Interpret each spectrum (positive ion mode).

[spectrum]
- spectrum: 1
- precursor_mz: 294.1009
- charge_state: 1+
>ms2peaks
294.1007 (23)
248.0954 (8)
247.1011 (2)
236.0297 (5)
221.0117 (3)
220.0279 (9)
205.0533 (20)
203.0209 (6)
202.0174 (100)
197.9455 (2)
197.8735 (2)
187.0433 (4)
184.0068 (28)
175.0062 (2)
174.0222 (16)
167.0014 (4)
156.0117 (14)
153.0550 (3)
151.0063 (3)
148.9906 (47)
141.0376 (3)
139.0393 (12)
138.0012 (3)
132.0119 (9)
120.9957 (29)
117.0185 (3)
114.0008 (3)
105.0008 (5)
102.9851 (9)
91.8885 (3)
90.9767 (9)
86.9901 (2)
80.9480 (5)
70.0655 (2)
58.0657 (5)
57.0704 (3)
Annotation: Small ions: 58.0657 C3H8N+. Formula candidates: C11H20NO6S+, score 0.25. Retention time: 146 s.

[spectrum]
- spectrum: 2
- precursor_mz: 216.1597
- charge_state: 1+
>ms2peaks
216.1596 (14) "C11H22NO3+ (precursor)"
199.1336 (29) "C11H19O3+ loss of NH3"
198.1494 (52) "C11H20NO2+ loss of H2O"
194.9736 (6)
192.9782 (15)
181.0858 (7)
176.9721 (16)
173.1175 (12) "C9H17O3+ loss of C2H5N"
171.1166 (7)
153.8747 (6)
143.0875 (6)
138.1171 (6)
128.8641 (7)
120.0769 (6)
114.8465 (6)
109.1014 (23) "C8H13+"
108.9144 (7)
91.8895 (8)
90.9767 (16)
80.9699 (6)
80.9480 (67)
76.9067 (6)
74.0605 (6) "C3H8NO+"
72.0812 (5) "C4H10N+"
70.8844 (6)
67.0546 (15) "C5H7+"
62.0605 (100) "C2H8NO+"
Annotation: Likely formula C11H21NO3 ([M+H]+, ion C11H22NO3+). Likely class: Organonitrogen compounds. This scan alone may not settle the call. Retention time: 153 s.
Chance of each structure for C11H21NO3 [M+H]+: O=CCCCCCCCC(=O)NCCO (in silico) (0.10) | CC(=O)CCCCCCC(=O)NCCO (in silico) (0.06) | none of these (0.84)

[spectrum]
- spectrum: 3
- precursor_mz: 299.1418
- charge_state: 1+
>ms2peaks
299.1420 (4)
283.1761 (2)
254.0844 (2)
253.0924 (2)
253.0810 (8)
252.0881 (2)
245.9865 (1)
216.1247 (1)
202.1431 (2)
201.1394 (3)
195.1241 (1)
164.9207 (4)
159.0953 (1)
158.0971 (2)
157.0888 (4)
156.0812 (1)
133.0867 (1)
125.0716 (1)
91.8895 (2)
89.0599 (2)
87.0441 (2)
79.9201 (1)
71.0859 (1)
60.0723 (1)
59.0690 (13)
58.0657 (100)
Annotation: Small ions: 58.0657 C3H8N+. Formula candidates: C14H23N2O3S+, score 0.12. Retention time: 105 s.

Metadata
Sample origin: Homo sapiens
Mass spectrometer: Q Exactive
Preparation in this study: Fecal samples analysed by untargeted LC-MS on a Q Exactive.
Material: feces
Clinical group: inflammatory bowel disease
Dataset: IBD Stool Samples Metabolomics
